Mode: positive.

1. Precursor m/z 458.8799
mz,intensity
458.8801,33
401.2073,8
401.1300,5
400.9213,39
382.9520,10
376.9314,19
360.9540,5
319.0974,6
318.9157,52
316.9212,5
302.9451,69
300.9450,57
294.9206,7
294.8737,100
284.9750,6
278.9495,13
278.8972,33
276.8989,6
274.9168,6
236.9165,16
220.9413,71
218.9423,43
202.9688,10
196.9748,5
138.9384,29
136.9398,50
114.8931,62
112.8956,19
Tentative formulas, best first: C8H9BrN2NaO10S2+ (68% of fragment height). If right, neutral C8H9BrN2O10S2, [M+Na]+. Assuming C8H9BrN2NaO10S2+: assigned ions: 318.9157 C6H5BrN2NaO7+, 284.9750 C7H9O8S2+, 196.9748 C4H5O7S+, 138.9384 C2H4BrO2+. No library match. tR 25 s.

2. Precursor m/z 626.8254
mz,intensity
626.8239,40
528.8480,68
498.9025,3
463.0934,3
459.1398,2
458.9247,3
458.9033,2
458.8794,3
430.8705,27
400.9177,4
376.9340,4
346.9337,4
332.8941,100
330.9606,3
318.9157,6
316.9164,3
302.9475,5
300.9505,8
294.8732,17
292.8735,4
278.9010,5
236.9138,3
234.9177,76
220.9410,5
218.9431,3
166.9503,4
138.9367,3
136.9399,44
Likely inorganic or metal-containing ion. Estimated probability 0.80. tR 25 s.

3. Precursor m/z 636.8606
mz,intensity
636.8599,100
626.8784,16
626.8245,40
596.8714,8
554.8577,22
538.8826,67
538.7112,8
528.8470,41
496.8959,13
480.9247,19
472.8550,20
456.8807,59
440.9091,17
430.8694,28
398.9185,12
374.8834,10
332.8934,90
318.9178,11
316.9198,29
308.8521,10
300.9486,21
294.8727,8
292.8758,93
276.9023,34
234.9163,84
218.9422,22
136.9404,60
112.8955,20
Likely inorganic or metal-containing ion. Estimated probability 0.80. tR 25 s.

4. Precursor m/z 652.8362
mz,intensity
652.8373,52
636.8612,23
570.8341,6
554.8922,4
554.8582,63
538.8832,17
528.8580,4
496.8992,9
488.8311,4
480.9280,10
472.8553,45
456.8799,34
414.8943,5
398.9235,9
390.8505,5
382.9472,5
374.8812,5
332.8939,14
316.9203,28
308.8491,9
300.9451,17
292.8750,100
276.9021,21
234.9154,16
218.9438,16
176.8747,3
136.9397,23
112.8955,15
Likely inorganic or metal-containing ion. Estimated probability 0.80. tR 25 s.

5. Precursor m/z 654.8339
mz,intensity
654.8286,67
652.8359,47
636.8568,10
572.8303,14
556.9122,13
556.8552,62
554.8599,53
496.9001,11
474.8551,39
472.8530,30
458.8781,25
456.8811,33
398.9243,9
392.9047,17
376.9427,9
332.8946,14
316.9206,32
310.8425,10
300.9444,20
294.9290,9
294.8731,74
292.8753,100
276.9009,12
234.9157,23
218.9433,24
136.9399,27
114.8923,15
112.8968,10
Likely inorganic or metal-containing ion. Estimated probability 0.80. tR 25 s.

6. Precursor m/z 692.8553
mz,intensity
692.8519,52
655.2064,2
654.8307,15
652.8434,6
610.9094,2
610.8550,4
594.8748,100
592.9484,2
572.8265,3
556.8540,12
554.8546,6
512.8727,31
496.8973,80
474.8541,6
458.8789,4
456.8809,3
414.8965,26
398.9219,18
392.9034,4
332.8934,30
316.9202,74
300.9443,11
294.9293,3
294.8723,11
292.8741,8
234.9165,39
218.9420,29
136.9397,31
Likely inorganic or metal-containing ion. Estimated probability 0.80. tR 25 s.

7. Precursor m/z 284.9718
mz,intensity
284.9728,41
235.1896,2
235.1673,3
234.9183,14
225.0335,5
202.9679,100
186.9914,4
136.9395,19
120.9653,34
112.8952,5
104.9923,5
Likely inorganic or metal-containing ion. Estimated probability 0.80. tR 27 s.

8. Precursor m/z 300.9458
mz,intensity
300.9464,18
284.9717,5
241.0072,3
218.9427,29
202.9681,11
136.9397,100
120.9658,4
Likely inorganic or metal-containing ion. Estimated probability 0.80. tR 27 s.

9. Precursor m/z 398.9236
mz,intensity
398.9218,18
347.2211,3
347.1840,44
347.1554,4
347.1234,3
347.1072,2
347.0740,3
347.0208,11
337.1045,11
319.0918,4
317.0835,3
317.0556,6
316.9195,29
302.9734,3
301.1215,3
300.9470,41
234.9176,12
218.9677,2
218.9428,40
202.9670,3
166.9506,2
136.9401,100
Likely inorganic or metal-containing ion. Estimated probability 0.80. tR 28 s.

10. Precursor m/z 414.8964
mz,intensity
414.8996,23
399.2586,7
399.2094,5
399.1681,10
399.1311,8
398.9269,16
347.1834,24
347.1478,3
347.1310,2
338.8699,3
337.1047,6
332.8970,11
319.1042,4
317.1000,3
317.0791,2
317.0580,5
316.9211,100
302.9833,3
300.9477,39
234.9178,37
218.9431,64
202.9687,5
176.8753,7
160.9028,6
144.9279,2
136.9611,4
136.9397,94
Likely inorganic or metal-containing ion. Estimated probability 0.80. tR 28 s.

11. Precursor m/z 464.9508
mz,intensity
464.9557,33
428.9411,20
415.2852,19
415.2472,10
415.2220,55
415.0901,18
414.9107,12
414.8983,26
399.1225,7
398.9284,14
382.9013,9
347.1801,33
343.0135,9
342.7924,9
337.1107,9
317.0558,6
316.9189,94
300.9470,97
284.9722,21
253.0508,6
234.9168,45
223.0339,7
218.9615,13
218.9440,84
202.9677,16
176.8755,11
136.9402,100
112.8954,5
Likely inorganic or metal-containing ion. Estimated probability 0.80. tR 28 s.

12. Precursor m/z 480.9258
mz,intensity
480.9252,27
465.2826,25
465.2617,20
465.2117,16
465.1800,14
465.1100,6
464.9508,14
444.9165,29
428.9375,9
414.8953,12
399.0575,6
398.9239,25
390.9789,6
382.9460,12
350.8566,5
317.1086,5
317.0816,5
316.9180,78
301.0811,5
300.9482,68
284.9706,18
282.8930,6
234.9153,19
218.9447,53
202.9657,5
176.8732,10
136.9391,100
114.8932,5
Likely inorganic or metal-containing ion. Estimated probability 0.80. tR 28 s.

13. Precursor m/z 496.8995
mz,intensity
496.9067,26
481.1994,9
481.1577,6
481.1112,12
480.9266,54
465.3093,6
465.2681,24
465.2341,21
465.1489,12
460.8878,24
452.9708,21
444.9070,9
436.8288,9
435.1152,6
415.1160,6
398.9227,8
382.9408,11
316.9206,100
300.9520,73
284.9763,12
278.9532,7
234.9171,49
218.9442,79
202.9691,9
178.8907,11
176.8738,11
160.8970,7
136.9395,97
Likely inorganic or metal-containing ion. Estimated probability 0.80. tR 28 s.

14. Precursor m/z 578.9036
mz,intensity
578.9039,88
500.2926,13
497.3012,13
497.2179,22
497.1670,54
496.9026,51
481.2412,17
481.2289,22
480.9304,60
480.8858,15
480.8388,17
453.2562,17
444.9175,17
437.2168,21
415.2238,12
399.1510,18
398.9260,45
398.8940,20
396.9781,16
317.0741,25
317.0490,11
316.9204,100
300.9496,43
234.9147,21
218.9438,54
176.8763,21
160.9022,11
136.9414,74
Likely inorganic or metal-containing ion. A better scan would help confirm this. Estimated probability 0.75. tR 28 s.

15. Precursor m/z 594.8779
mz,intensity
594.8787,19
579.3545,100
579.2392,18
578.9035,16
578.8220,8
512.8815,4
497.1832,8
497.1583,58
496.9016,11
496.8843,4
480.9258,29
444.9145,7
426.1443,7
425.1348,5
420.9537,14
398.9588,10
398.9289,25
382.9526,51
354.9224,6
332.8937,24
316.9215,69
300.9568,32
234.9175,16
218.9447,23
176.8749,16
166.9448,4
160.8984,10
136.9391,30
Likely inorganic or metal-containing ion. A better scan would help confirm this. Estimated probability 0.78. tR 29 s.

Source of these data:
Sample origin: Mus musculus
Study design: Mouse dams were fed control, Mediterranean or Western high-fat diets, with or without bisphenol A, before and during pregnancy and lactation. Offspring were weaned onto control diet and their plasma was profiled by untargeted LC-MS at 10 months. The study asks whether prenatal diet affects metabolic programming.
Time: 10 months
Material: plasma
Treatment: maternal Mediterranean diet plus BPA
Project: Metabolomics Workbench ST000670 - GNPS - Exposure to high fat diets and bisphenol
